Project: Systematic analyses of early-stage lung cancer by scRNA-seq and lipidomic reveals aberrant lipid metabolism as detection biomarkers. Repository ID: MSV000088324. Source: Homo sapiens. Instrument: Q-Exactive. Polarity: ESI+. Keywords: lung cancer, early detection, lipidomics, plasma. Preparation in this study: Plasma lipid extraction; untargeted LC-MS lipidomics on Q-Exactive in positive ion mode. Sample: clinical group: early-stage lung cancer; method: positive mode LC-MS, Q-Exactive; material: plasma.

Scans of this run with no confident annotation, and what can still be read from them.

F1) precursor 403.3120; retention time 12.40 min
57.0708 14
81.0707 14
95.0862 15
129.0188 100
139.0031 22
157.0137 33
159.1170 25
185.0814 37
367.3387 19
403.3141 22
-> Neutral losses: HCl to 367.3387. Fragments with one fitting formula: 95.0862 C7H11+, 81.0707 C6H9+, 57.0708 C4H9+.

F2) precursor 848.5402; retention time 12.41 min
67.0552 17 C5H7+
81.0707 16 C6H9+
86.0972 60 C5H12N+
95.0863 15 C7H11+
146.9821 100 C2H5NaO4P+
184.0740 68
575.5029 18
597.4864 28
780.5530 84
781.5573 29
-> Best ion formula, uncertain: C45H80NNaO10P+. This ion alone may not settle the call. (p = 0.68)

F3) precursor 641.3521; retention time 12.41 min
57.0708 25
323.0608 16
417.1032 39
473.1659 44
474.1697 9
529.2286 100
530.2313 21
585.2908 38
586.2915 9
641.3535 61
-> Neutral losses: C4H8 to 585.2908. Fragments with one fitting formula: 57.0708 C4H9+.

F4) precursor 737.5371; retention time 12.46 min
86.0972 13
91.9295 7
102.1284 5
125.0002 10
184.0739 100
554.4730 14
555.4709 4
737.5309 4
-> Fragments with one fitting formula: 102.1284 C6H16N+, 86.0972 C5H12N+.

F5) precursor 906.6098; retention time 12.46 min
67.0549 21 C5H7+
81.0705 25 C6H9+
86.0971 28
93.0705 11 C7H9+
95.0860 27 C7H11+
146.9822 44
184.0740 87 C5H15NO4P+
629.5529 100 C41H73O4+
630.5543 36
780.5486 33
-> Best ion formula, uncertain: C47H89NO13P+. (p = 0.58)

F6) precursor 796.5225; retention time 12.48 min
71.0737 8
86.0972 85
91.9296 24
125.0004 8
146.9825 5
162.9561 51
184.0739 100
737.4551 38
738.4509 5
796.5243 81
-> Neutral losses: C3H9N to 737.4551. Fragments with one fitting formula: 86.0972 C5H12N+.

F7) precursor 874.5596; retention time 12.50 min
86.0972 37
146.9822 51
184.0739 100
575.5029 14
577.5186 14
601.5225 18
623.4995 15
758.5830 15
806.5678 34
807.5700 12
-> Fragments with one fitting formula: 86.0972 C5H12N+.

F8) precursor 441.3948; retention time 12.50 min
57.0709 27 C4H9+
59.0613 100
71.0865 29 C5H11+
85.1020 19 C6H13+
88.1126 16
91.9284 16
101.0605 23 C5H9O2+
111.0447 27 C6H7O2+
129.0553 29 C6H9O3+
147.0655 17 C6H11O4+
-> Ion C27H53O4+, likely [M+H]+ of C27H52O4; structure open. Likely class: Fatty Acyls. (p = 0.90).
Candidates for C27H52O4 [M+H]+, with the chance of each: CCCCCCCCCCCCCOC(=O)CCCCC(=O)OCCCCCCCC (in silico) 14%; other 86%

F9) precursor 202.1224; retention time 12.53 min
173.0841 2
174.0918 42 C11H12NO+ (C2H4 lost)
175.0953 4
202.1231 100 C13H16NO+ (precursor)
-> Tentatively 6-ethoxy-2,4-dimethylquinoline, CCOc1ccc2nc(C)cc(C)c2c1 (C13H15NO, [M+H]+). (p = 0.66).
Candidates for C13H15NO [M+H]+, with the chance of each: 6-ethoxy-2,4-dimethylquinoline, CCOc1ccc2nc(C)cc(C)c2c1 66%; other 34%

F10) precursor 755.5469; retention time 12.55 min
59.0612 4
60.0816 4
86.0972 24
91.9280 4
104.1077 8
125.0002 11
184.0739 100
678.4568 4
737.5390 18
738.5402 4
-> Neutral losses: H2O to 737.5390. Fragments with one fitting formula: 104.1077 C5H14NO+, 86.0972 C5H12N+.

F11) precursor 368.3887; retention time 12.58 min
54.9904 1
57.0707 3 C4H9+
59.0612 6
60.0453 17 C2H6NO+
71.0863 3 C5H11+
88.1127 9 C5H14N+
91.9296 13
157.9807 1
210.9819 2
368.3890 100 C24H50NO+ (precursor)
-> Tentatively N-docosylacetamide, CCCCCCCCCCCCCCCCCCCCCCNC(C)=O or a related isomer (C24H49NO, [M+H]+). Likely class: Carboxylic acids and derivatives. A better scan would help confirm this. (p = 0.50).
Candidates for C24H49NO [M+H]+, with the chance of each: N-docosylacetamide, CCCCCCCCCCCCCCCCCCCCCCNC(C)=O 50%; other 50%

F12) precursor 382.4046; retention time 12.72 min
57.0707 3 C4H9+
59.0611 5
74.0609 17 C3H8NO+
81.0708 3 C6H9+
88.1129 3 C5H14N+
91.9293 4
91.9344 2
95.0863 2 C7H11+
102.1285 2 C6H16N+
382.4055 100 C25H52NO+ (precursor)
-> Best ion formula, uncertain: C25H52NO+. (p = 0.81).
Candidates for C25H51NO [M+H]+, with the chance of each: N-docosylpropanamide, CCCCCCCCCCCCCCCCCCCCCCNC(=O)CC 36%; other 64%

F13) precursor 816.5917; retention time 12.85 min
83.0862 5 C6H11+
86.0971 25 C5H12N+
125.0001 10
146.9827 9 C2H5NaO4P+
184.0739 100
185.0774 7
758.5705 10
816.5840 10 C46H84NNaO7P+ (precursor)
-> Best ion formula, uncertain: C46H84NNaO7P+. Likely class: Glycerophospholipids. (p = 0.57)

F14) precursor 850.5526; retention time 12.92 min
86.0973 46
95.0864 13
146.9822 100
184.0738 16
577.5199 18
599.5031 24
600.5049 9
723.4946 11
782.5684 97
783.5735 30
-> Fragments with one fitting formula: 95.0864 C7H11+, 86.0973 C5H12N+.

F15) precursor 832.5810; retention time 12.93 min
71.0865 10 C5H11+
81.0706 10 C6H9+
86.0972 56 C5H12N+
95.0862 11 C7H11+
146.9821 100 C2H5NaO4P+
184.0737 15
341.3064 10 C21H41O3+
649.5172 38
773.5087 25 C43H75NaO8P+ (C3H9N lost)
832.5845 79 C46H84NNaO8P+ (precursor)
-> Best ion formula, uncertain: C46H84NNaO8P+. Likely class: Glycerophospholipids. (p = 0.85)

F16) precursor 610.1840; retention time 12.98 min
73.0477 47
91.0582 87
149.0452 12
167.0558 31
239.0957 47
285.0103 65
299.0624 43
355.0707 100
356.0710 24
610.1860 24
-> Likely siloxane background ion. (p = 0.95)

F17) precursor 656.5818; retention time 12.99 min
60.0815 6
71.0862 6 C5H11+
73.0292 5 C3H5O2+
91.9324 7
102.1285 100
103.1318 5
341.3049 12 C21H41O3+
355.2854 8 C21H39O4+
621.5471 19 C39H73O5+ (H2O + NH3 lost)
622.5477 8
-> Best ion formula, uncertain: C39H78NO6+. (p = 0.77)

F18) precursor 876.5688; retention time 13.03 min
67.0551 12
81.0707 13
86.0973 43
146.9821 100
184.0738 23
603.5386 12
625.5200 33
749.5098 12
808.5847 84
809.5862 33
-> Fragments with one fitting formula: 86.0973 C5H12N+, 81.0707 C6H9+, 67.0551 C5H7+.

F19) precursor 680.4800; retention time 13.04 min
327.0788 35 C18H16O4P+
383.1413 45 C22H24O4P+
439.2050 54 C26H32O4P+
495.2670 100 C30H40O4P+
496.2702 19
551.3296 50 C34H48O4P+
552.3357 15
607.3923 29 C38H56O4P+ (C4H11N lost)
663.4564 76 C42H64O4P+ (NH3 lost)
664.4595 23
-> Likely Tris(2,4-di-tert-butylphenyl)phosphate, CC(C)(C)c1ccc(OP(=O)(Oc2ccc(C(C)(C)C)cc2C(C)(C)C)Oc2ccc(C(C)(C)C)cc2C(C)(C)C)c(C(C)(C)C)c1 (C42H63O4P, [M+NH4]+). Likely class: Organic phosphoric acids and derivatives. (p = 0.86).
Candidates for C42H63O4P [M+NH4]+, with the chance of each: Tris(2,4-di-tert-butylphenyl)phosphate, CC(C)(C)c1ccc(OP(=O)(Oc2ccc(C(C)(C)C)cc2C(C)(C)C)Oc2ccc(C(C)(C)C)cc2C(C)(C)C)c(C(C)(C)C)c1 86%; other 14%

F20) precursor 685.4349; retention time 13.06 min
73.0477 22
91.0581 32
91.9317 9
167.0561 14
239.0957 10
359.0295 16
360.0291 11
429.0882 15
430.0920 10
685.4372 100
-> Likely siloxane background ion. (p = 0.95)

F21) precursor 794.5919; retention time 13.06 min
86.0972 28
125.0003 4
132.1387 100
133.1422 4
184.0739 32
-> Fragments with one fitting formula: 132.1387 C7H18NO+, 86.0972 C5H12N+.

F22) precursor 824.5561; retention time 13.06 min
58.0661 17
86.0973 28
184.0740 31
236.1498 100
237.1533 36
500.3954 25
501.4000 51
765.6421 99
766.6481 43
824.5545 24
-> Fragments with one fitting formula: 86.0973 C5H12N+, 58.0661 C3H8N+.

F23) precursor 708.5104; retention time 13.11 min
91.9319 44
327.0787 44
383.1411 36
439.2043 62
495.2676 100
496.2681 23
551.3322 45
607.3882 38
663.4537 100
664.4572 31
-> Neutral losses: C2H7N to 663.4537.

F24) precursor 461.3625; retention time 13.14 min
57.0709 76 C4H9+
59.0613 89
71.0864 87 C5H11+
80.9289 4
85.1020 100 C6H13+
99.1175 14 C7H15+
141.1639 5 C10H21+
149.0236 84 C8H5O3+
155.1799 4
326.6838 4
-> Tentatively CC(C)CCCCCCCCOC(=O)c1ccccc1C(=O)OCCCCCCCC(C)C or a related isomer (C29H48O4, [M+H]+). Likely class: Benzene and substituted derivatives. (p = 0.51).
Candidates for C29H48O4 [M+H]+, with the chance of each: CC(C)CCCCCCCCOC(=O)c1ccccc1C(=O)OCCCCCCCC(C)C 10%; 1-O-decyl 2-O-undecyl benzene-1,2-dicarboxylate, CCCCCCCCCCCOC(=O)c1ccccc1C(=O)OCCCCCCCCCC 8%; CC(C)CCCCCCCCCCOC(=O)c1ccccc1C(=O)OCCCCCC(C)C 5%; 1-O-decyl 2-O-(9-methyldecyl) benzene-1,2-dicarboxylate, CCCCCCCCCCOC(=O)c1ccccc1C(=O)OCCCCCCCCC(C)C 4%; 2-O-(8-methylnonyl) 1-O-undecyl benzene-1,2-dicarboxylate, CCCCCCCCCCCOC(=O)c1ccccc1C(=O)OCCCCCCCC(C)C 3%; other 70%

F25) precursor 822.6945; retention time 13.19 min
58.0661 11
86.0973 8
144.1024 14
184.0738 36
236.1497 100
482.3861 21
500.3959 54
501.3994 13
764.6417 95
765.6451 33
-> Fragments with one fitting formula: 86.0973 C5H12N+, 58.0661 C3H8N+.

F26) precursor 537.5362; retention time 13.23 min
59.0612 8 C2H7N2+
88.1128 19 C5H14N+
89.0604 5
89.1162 8
91.9298 11
281.2955 26 C18H37N2+
282.2796 100 C18H36NO+
283.2836 15
299.3062 17 C18H39N2O+
537.5405 21 C34H69N2O2+ (precursor)
-> Tentatively N-[2-(hexadecanoylamino)ethyl]hexadecanamide, CCCCCCCCCCCCCCCC(=O)NCCNC(=O)CCCCCCCCCCCCCCC or a related isomer (C34H68N2O2, [M+H]+). Likely class: Fatty Acyls. (p = 0.65).
Candidates for C34H68N2O2 [M+H]+, with the chance of each: N-[2-(hexadecanoylamino)ethyl]hexadecanamide, CCCCCCCCCCCCCCCC(=O)NCCNC(=O)CCCCCCCCCCCCCCC 65%; other 35%

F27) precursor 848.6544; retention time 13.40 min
59.0612 3
86.0971 28 C5H12N+
91.9294 10
125.0004 14 C2H6O4P+
184.0739 100 C5H15NO4P+
-> Ion C50H91NO7P+, likely [M+H]+ of C50H90NO7P; structure open. (p = 0.86)

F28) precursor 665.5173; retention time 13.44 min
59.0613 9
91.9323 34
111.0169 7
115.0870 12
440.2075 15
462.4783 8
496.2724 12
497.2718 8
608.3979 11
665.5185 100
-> Best ion formula, uncertain: C41H70NaO5+. This ion alone may not settle the call.

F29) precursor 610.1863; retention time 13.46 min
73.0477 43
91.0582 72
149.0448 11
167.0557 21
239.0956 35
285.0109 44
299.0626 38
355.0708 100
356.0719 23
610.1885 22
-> Likely siloxane background ion. (p = 0.95)

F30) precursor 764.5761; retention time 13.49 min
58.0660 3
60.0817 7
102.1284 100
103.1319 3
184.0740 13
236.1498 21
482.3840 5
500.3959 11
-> Fragments with one fitting formula: 102.1284 C6H16N+, 60.0817 C3H10N+.
